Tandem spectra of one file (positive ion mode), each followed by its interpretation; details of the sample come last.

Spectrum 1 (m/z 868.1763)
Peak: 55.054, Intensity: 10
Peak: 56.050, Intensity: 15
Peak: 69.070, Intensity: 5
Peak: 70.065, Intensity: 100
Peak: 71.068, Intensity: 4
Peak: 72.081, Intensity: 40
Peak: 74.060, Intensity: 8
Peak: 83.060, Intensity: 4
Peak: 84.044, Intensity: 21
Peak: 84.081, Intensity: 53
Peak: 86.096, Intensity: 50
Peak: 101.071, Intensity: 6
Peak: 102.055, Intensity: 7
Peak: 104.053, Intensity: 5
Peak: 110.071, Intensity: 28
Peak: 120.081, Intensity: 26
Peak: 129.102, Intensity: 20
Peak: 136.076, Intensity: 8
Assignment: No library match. No confident formula. By mass alone: 86.096 C5H12N+, 84.081 C5H10N+, 70.065 C4H8N+. Observed at 5.2 min.

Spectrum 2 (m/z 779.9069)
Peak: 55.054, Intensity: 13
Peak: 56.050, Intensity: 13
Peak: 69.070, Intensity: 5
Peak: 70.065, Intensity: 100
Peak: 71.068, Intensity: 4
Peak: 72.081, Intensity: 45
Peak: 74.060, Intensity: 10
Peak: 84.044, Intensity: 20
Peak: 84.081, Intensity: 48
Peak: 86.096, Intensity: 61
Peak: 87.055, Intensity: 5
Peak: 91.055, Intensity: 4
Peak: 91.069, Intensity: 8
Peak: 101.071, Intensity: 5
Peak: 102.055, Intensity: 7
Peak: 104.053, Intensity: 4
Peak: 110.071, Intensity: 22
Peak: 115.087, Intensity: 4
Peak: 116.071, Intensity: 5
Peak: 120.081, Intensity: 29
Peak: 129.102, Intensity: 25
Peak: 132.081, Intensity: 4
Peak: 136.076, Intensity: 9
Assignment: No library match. No confident formula. By mass alone: 86.096 C5H12N+, 84.081 C5H10N+, 70.065 C4H8N+. Observed at 5.2 min.

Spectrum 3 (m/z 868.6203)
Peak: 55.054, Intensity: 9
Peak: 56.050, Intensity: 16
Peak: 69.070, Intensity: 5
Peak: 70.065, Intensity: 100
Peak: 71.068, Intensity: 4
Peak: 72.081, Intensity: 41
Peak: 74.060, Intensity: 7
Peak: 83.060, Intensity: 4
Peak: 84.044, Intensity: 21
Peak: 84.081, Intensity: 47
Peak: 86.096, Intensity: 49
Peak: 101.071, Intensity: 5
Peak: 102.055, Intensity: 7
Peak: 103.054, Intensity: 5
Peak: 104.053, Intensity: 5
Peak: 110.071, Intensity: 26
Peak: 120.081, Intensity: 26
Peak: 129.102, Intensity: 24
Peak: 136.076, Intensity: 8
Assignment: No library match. No confident formula. By mass alone: 86.096 C5H12N+, 84.081 C5H10N+, 70.065 C4H8N+. Observed at 5.2 min.

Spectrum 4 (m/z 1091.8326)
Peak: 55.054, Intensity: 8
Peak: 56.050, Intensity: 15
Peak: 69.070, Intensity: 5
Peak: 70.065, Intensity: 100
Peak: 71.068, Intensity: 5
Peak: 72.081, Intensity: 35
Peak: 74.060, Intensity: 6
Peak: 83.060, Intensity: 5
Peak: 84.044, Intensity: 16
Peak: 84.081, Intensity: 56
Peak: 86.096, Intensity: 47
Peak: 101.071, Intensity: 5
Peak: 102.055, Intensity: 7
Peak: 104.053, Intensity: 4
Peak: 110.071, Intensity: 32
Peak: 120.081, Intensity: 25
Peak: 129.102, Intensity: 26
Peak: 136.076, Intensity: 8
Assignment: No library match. No confident formula. By mass alone: 86.096 C5H12N+, 84.081 C5H10N+, 70.065 C4H8N+. Observed at 5.2 min.

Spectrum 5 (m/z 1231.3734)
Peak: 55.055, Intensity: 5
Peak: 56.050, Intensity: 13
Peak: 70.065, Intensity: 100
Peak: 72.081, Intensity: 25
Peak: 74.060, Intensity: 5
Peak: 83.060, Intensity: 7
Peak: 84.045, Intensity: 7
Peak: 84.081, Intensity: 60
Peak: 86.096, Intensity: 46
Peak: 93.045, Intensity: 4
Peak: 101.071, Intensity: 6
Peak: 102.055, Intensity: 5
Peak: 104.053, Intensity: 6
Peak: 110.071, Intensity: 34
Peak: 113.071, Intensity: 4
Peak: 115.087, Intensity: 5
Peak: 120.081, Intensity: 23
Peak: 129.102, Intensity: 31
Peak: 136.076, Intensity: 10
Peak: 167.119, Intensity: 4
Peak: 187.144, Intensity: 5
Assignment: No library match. No confident formula. By mass alone: 86.096 C5H12N+, 84.081 C5H10N+, 70.065 C4H8N+. Observed at 5.2 min.

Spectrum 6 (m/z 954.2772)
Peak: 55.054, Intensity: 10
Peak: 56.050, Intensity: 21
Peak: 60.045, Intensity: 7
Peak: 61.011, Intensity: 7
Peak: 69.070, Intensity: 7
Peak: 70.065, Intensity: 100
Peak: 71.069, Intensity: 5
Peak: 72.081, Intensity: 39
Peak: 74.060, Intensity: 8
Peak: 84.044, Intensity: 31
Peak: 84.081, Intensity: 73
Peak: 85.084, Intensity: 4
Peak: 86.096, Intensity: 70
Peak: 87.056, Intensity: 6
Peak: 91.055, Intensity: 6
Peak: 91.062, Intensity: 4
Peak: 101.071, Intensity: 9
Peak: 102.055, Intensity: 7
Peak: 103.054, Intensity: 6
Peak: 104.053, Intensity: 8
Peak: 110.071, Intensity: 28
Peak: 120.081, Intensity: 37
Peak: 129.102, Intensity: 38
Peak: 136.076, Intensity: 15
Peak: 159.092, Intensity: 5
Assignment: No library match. No confident formula. By mass alone: 86.096 C5H12N+, 84.081 C5H10N+, 70.065 C4H8N+. Observed at 5.2 min.

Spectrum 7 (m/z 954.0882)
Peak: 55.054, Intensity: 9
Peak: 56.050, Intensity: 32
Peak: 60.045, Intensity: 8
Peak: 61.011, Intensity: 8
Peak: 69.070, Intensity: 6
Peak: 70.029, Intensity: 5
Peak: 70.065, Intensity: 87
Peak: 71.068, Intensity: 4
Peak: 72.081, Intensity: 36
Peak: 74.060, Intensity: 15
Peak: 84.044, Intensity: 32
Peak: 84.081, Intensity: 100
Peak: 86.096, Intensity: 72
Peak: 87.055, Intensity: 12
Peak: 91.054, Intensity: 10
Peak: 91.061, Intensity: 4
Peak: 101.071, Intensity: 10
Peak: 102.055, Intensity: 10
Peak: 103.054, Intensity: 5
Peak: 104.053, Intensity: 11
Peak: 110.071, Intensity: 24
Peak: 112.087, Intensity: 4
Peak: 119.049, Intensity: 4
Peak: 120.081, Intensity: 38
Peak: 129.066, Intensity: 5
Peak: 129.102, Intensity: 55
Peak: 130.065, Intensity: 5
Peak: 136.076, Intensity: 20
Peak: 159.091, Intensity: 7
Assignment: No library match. No confident formula. By mass alone: 86.096 C5H12N+, 84.081 C5H10N+, 70.065 C4H8N+. Observed at 5.2 min.

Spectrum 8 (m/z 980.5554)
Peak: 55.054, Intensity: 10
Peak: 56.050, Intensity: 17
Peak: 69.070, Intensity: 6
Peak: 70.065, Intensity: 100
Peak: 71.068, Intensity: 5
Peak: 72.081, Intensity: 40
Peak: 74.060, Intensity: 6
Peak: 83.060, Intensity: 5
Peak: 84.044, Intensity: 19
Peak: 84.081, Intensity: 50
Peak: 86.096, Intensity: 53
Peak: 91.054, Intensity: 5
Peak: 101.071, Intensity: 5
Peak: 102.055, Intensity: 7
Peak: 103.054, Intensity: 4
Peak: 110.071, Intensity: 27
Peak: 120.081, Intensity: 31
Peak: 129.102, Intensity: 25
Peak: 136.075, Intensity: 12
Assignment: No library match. No confident formula. By mass alone: 86.096 C5H12N+, 84.081 C5H10N+, 70.065 C4H8N+. Observed at 5.2 min.

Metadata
Species: Mus musculus
Instrument: Q Exactive
Preparation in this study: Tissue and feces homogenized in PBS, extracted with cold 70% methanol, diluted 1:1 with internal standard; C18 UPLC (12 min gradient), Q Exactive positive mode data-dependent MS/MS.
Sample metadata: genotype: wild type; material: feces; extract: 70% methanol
Title: BAAT knockout mouse metabolome
Tags: Mouse, bile acid, BAAT
